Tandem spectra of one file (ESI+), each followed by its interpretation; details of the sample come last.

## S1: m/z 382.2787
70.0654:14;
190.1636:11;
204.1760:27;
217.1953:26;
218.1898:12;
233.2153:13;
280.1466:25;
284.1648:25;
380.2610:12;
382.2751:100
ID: Fragments with one fitting formula: 70.0654 C4H8N+. Commonly read as 70.0654 (proline immonium), though other structures fit. No confident formula. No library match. It comes off at 30.6 min.

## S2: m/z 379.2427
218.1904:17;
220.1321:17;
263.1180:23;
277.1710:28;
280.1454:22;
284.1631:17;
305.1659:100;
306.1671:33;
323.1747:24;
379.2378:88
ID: No confident formula. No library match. It comes off at 30.7 min.

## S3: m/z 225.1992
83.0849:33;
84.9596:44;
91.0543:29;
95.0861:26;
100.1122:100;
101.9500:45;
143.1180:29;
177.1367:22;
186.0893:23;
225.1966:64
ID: No confident formula. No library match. It comes off at 30.7 min.

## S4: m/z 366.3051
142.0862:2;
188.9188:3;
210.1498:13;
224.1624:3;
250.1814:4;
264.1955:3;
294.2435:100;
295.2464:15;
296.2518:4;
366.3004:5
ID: Tentative formulas, best first: C22H40NO3+, score 0.49. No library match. It comes off at 30.7 min.

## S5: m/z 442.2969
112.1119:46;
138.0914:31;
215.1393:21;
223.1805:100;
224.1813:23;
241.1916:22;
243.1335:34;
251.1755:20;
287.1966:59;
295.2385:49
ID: Fragments with one fitting formula: 138.0914 C8H12NO+, 112.1119 C7H14N+. No confident formula. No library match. It comes off at 30.7 min.

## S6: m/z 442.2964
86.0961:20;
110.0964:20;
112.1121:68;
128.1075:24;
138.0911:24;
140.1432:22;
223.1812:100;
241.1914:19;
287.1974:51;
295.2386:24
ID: Fragments with one fitting formula: 140.1432 C9H18N+, 128.1075 C7H14NO+, 112.1121 C7H14N+, 110.0964 C7H12N+, 86.0961 C5H12N+. Commonly read as 86.0961 (leucine or isoleucine immonium), though other structures fit. No confident formula. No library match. It comes off at 30.8 min.

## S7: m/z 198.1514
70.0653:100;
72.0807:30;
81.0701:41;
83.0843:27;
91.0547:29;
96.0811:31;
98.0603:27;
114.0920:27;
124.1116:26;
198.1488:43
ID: Ion formula probably C11H20NO2+. (p = 0.58). It comes off at 30.8 min.
Fragment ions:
70.0653 C4H8N+
72.0807 C4H10N+
81.0701 C6H9+
91.0547 C7H7+
96.0811 C6H10N+
98.0603 C5H8NO+
114.0920 C6H12NO+
124.1116 C8H14N+
198.1488 C11H20NO2+ (precursor)

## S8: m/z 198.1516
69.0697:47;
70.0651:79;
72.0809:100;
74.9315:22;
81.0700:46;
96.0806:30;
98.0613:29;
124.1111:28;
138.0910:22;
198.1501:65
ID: Ion formula probably C11H20NO2+. (p = 0.58). It comes off at 30.9 min.
Fragment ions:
69.0697 C5H9+
70.0651 C4H8N+
72.0809 C4H10N+
81.0700 C6H9+
96.0806 C6H10N+
138.0910 C8H12NO+
198.1501 C11H20NO2+ (precursor)

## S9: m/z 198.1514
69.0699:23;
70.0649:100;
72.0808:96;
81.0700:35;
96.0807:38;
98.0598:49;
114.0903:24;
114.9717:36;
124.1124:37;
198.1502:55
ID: Ion formula probably C11H20NO2+. (p = 0.59). It comes off at 30.9 min.
Fragment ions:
69.0699 C5H9+
70.0649 C4H8N+
72.0808 C4H10N+
81.0700 C6H9+
96.0807 C6H10N+
98.0598 C5H8NO+
124.1124 C8H14N+
198.1502 C11H20NO2+ (precursor)

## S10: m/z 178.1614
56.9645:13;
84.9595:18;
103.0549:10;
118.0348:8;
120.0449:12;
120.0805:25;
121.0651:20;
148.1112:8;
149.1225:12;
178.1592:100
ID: Ion formula probably C12H20N+. This scan alone may not settle the call. It comes off at 30.9 min.

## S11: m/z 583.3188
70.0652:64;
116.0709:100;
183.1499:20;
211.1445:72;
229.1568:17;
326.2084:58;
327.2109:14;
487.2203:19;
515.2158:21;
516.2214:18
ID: Fragments with one fitting formula: 116.0709 C5H10NO2+, 70.0652 C4H8N+. Commonly read as 70.0652 (proline immonium), though other structures fit. No confident formula. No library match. It comes off at 30.9 min.

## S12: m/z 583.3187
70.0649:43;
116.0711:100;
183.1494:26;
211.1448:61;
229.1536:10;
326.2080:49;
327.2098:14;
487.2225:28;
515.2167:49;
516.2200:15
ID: Fragments with one fitting formula: 116.0711 C5H10NO2+, 70.0649 C4H8N+. Commonly read as 70.0649 (proline immonium), though other structures fit. No confident formula. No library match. It comes off at 31.0 min.

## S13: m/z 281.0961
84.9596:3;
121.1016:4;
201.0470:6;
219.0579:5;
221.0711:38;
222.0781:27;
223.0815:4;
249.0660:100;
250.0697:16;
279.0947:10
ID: Ion formula probably C16H13N2O3+. (p = 0.69). It comes off at 31.0 min.
Fragment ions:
221.0711 C14H9N2O+
222.0781 C14H10N2O+•
249.0660 C15H9N2O2+

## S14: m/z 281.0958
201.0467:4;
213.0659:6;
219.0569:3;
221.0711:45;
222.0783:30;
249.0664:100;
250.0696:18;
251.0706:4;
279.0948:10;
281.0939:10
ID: Ion formula probably C16H13N2O3+. (p = 0.69). It comes off at 31.0 min.
Fragment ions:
213.0659 C12H9N2O2+
221.0711 C14H9N2O+
222.0783 C14H10N2O+•
249.0664 C15H9N2O2+
281.0939 C16H13N2O3+ (precursor)

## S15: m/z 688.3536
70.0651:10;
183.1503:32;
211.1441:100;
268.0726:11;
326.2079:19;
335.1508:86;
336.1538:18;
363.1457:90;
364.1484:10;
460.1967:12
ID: Fragments with one fitting formula: 70.0651 C4H8N+. No confident formula. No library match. It comes off at 31.0 min.

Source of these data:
Instrument: maXis
Preparation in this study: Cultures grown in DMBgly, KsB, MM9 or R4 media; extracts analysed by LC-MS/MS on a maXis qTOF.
Run type: medium control
Medium: MM9
Project: Dataset Creation from GNPS Molcular Networking - Pseudomonas, streptomycetes, and Nocardia spp.
